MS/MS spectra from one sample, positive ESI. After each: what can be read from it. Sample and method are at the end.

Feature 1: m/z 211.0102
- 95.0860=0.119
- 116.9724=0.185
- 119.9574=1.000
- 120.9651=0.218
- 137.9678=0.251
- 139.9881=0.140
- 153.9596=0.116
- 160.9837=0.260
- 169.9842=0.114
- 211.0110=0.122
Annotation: Reads as inorganic or metal-containing ion. (p = 0.80). Eluted at 341 s.

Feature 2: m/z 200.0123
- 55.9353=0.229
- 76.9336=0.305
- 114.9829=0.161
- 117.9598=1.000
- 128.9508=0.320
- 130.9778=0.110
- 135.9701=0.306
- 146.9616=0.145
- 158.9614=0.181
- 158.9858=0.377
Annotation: Reads as inorganic or metal-containing ion. (p = 0.80). Eluted at 341 s.

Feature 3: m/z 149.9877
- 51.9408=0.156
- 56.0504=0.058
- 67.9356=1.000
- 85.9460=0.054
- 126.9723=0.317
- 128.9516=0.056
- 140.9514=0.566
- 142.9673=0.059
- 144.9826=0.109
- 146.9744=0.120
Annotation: Reads as inorganic or metal-containing ion. (p = 0.80). Eluted at 342 s.

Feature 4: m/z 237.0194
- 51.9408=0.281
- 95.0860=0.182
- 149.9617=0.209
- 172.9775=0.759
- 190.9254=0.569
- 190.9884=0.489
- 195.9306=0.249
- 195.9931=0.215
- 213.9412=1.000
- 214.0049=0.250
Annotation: Reads as inorganic or metal-containing ion. (p = 0.80). Eluted at 343 s.

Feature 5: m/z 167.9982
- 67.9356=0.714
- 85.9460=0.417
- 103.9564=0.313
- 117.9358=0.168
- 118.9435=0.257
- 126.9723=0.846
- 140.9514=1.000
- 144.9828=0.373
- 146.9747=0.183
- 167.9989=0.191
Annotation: Reads as inorganic or metal-containing ion. (p = 0.80). Eluted at 344 s.

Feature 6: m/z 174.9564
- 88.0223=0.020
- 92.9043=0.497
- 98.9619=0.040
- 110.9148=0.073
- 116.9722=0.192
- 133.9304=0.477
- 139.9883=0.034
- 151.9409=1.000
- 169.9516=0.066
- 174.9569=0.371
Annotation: Reads as inorganic or metal-containing ion. (p = 0.80). Eluted at 344 s.

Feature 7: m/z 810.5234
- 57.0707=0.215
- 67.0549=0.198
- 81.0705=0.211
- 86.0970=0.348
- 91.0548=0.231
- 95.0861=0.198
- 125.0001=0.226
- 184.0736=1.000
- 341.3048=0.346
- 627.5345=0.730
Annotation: Tentatively the lipid PS 38:5 (C44H76NO10P, [M+H]+). (p = 0.59). Eluted at 346 s.
Fragment ions: 627.5345: C41H71O4+ (C3H6NO6P lost); 341.3048: C21H41O3+; 184.0736: C5H15NO4P+; 125.0001: C2H6O4P+; 95.0861: C7H11+; 91.0548: C7H7+; 86.0970: C5H12N+; 81.0705: C6H9+; 67.0549: C5H7+; 57.0707: C4H9+

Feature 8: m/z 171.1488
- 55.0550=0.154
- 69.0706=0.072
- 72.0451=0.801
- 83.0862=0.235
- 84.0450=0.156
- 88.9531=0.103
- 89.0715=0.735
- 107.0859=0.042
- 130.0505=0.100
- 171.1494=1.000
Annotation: [M+H]+ of C9H18N2O; best candidate, uncertain: 3-Cyclohexyl-1,1-dimethylurea, CN(C)C(=O)NC1CCCCC1. (p = 0.54). Eluted at 348 s.
Ranked candidates for C9H18N2O [M+H]+: 0.54 3-Cyclohexyl-1,1-dimethylurea, CN(C)C(=O)NC1CCCCC1; 0.46 other
Fragment ions: 171.1494: C9H19N2O+ precursor; 107.0859: C8H11+ (CH8N2O lost); 89.0715: C3H9N2O+ (C6H10 lost); 84.0450: C4H6NO+ (C5H13N lost); 83.0862: C6H11+ (C3H8N2O lost); 72.0451: C3H6NO+ (C6H13N lost); 69.0706: C5H9+ (C4H10N2O lost); 55.0550: C4H7+ (C5H12N2O lost)

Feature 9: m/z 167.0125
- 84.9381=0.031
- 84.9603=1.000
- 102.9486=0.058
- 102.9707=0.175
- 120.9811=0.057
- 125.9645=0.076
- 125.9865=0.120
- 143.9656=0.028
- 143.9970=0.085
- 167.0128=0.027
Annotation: Reads as inorganic or metal-containing ion. (p = 0.80). Eluted at 348 s.

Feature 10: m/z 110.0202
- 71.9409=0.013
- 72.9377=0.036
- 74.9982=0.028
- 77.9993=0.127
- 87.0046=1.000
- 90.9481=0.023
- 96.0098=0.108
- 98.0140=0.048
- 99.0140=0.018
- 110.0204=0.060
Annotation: Probably not a sample metabolite as such: magnesium adduct ion, MgC2H4N3O+. This scan alone may not settle the call. (p = 0.90). Eluted at 349 s.

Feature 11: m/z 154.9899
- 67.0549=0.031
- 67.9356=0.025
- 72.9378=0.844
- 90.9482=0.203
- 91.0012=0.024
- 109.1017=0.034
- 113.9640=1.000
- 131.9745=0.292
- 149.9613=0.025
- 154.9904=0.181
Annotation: Reads as inorganic or metal-containing ion. (p = 0.80). Eluted at 349 s.

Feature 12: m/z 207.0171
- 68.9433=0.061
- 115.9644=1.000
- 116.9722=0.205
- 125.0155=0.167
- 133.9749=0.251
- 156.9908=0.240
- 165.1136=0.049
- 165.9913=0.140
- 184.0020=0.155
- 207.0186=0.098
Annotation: Reads as inorganic or metal-containing ion. (p = 0.80). Eluted at 350 s.

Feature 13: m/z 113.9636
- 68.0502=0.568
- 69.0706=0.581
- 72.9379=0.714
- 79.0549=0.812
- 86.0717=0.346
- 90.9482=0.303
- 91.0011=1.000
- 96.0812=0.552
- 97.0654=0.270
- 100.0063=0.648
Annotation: Probably not a sample metabolite as such: iron adduct ion, FeC2H4NO+. This scan alone may not settle the call. (p = 0.95). Eluted at 350 s.

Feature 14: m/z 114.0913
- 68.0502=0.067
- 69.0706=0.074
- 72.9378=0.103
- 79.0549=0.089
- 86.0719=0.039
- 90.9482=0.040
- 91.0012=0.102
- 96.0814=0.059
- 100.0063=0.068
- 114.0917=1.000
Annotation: Ion C6H12NO+, likely [M+H]+ of C6H11NO; structure open. (p = 0.75). Eluted at 351 s.
Ranked candidates: 0.33 Caprolactam, OC1=NCCCCC1 as [M+H]+; 0.04 Aminocaproic acid, NCCCCCC(=O)O as [M+H-H2O]+; 0.63 other
Fragment ions: 114.0917: C6H12NO+ precursor; 96.0814: C6H10N+ (H2O lost); 79.0549: C6H7+ (H2O + NH3 lost); 69.0706: C5H9+ (CH3NO lost); 68.0502: C4H6N+ (C2H6O lost)

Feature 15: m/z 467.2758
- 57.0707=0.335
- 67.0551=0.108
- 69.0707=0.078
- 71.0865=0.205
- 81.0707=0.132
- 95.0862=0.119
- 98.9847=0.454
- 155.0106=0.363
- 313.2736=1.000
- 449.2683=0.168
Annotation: Tentative composition C22H44O8P+. (p = 0.68). Eluted at 352 s.
Fragment ions: 449.2683: C22H42O7P+ (H2O lost); 313.2736: C19H37O3+ (C3H7O5P lost); 155.0106: C3H8O5P+; 98.9847: H4O4P+; 95.0862: C7H11+; 81.0707: C6H9+; 71.0865: C5H11+; 69.0707: C5H9+; 67.0551: C5H7+; 57.0707: C4H9+

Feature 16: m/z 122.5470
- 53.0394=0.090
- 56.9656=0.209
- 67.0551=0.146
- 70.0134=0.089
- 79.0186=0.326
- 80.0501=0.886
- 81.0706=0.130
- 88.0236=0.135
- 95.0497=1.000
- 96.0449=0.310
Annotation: No formula scored well. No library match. Eluted at 352 s.

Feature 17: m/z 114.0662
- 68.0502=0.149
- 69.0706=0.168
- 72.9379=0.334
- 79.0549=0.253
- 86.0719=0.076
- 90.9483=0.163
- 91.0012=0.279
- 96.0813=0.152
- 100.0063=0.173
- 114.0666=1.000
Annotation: Composition C4H8N3O+; not identified further. This scan alone may not settle the call. Eluted at 352 s.

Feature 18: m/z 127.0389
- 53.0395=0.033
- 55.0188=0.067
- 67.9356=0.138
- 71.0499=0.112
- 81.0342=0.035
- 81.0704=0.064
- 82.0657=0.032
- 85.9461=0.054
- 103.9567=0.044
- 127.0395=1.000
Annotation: Precursor loses CH2O2 to 81.0342, C2H2O3 to 53.0395. Fragments with one fitting formula: 81.0342 C5H5O+, 71.0499 C4H7O+, 55.0188 C3H3O+, 53.0395 C4H5+. No formula scored well. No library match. Eluted at 353 s.

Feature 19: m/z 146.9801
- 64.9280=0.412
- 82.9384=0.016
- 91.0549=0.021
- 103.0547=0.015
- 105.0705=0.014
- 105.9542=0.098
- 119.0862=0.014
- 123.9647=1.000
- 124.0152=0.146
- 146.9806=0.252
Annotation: Reads as inorganic or metal-containing ion. This scan alone may not settle the call. (p = 0.78). Eluted at 353 s.

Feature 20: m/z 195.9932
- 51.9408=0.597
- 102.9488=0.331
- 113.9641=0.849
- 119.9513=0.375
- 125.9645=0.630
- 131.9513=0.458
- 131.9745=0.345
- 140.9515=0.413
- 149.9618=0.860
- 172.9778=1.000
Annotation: Reads as inorganic or metal-containing ion. (p = 0.80). Eluted at 354 s.

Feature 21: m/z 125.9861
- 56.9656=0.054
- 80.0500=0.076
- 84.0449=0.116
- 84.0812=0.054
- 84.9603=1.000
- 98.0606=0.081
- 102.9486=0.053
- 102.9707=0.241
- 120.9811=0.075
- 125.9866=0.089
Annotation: Probably not a sample metabolite as such: calcium adduct ion, CaC3H4NO2+. (p = 0.65). Eluted at 354 s.

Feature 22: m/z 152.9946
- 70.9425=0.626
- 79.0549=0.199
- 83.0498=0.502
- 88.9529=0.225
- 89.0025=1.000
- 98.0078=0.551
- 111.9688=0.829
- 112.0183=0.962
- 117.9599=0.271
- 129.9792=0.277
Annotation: Reads as inorganic or metal-containing ion. This scan alone may not settle the call. (p = 0.78). Eluted at 355 s.

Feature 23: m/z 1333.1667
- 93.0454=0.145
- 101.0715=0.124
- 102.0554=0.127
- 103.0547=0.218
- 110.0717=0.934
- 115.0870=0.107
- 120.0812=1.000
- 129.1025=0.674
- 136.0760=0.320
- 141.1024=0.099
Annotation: Fragments with one fitting formula: 120.0812 C8H10N+, 115.0870 C5H11N2O+, 110.0717 C5H8N3+, 103.0547 C8H7+, 102.0554 C4H8NO2+, 101.0715 C4H9N2O+, 93.0454 C5H5N2+. Possible markers: 120.0812 (phenylalanine immonium), 110.0717 (histidine immonium). No formula scored well. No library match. Eluted at 356 s.

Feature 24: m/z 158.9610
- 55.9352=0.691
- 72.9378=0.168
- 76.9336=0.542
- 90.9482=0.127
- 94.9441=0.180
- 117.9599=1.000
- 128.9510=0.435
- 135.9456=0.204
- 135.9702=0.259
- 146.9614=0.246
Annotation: Reads as inorganic or metal-containing ion. (p = 0.80). Eluted at 356 s.

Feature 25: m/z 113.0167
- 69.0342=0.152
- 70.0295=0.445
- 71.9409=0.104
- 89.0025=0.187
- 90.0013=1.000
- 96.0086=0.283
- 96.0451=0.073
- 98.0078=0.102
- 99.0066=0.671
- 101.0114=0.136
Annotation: No formula scored well. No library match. Eluted at 356 s.

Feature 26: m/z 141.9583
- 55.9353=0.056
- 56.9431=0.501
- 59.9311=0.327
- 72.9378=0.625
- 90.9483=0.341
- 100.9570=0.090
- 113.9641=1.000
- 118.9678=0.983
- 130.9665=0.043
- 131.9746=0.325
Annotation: Reads as inorganic or metal-containing ion. (p = 0.80). Eluted at 357 s.

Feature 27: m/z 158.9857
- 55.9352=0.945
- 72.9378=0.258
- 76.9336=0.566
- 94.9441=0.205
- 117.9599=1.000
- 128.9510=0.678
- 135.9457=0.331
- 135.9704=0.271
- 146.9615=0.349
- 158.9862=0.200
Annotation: Reads as inorganic or metal-containing ion. (p = 0.80). Eluted at 358 s.

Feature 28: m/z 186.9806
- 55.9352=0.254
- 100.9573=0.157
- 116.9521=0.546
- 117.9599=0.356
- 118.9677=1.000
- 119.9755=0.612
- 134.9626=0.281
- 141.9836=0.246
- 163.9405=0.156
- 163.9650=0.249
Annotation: Reads as inorganic or metal-containing ion. (p = 0.80). Eluted at 358 s.

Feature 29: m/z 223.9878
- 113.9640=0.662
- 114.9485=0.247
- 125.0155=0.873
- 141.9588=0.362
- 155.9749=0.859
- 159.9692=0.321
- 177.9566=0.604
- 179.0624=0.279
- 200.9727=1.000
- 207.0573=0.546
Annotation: Reads as inorganic or metal-containing ion. This scan alone may not settle the call. (p = 0.78). Eluted at 358 s.

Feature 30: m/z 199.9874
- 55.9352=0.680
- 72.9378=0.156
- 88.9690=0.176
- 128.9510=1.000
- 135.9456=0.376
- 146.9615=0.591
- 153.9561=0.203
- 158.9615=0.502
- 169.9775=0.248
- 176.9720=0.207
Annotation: Reads as inorganic or metal-containing ion. (p = 0.80). Eluted at 358 s.

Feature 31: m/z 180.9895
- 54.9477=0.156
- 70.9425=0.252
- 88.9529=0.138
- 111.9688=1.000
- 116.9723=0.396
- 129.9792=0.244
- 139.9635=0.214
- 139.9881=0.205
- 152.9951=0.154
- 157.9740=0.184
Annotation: Reads as inorganic or metal-containing ion. (p = 0.80). Eluted at 359 s.

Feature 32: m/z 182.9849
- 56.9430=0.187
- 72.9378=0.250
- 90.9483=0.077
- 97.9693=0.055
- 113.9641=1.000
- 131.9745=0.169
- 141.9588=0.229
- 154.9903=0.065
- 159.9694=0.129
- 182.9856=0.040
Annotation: Reads as inorganic or metal-containing ion. (p = 0.80). Eluted at 359 s.

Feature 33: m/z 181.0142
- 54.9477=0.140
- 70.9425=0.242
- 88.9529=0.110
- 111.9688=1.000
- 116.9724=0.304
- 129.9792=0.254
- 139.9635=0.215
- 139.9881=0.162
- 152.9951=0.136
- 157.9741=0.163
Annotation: Reads as inorganic or metal-containing ion. (p = 0.80). Eluted at 360 s.

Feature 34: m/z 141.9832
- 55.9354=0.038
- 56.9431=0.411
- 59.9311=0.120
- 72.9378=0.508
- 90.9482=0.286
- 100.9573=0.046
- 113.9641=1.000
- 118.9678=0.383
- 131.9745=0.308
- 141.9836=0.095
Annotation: Reads as inorganic or metal-containing ion. (p = 0.80). Eluted at 360 s.

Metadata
Organism or sample type: Mus musculus
Mass spectrometer: Q Exactive Plus
Latitude and longitude as deposited: 35.19 N, 97.44 W
Health: influenza
Method: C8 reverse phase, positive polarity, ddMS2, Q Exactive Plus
Material: lung tissue
Extract: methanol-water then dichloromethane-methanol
Treatment: influenza A virus infection
Project: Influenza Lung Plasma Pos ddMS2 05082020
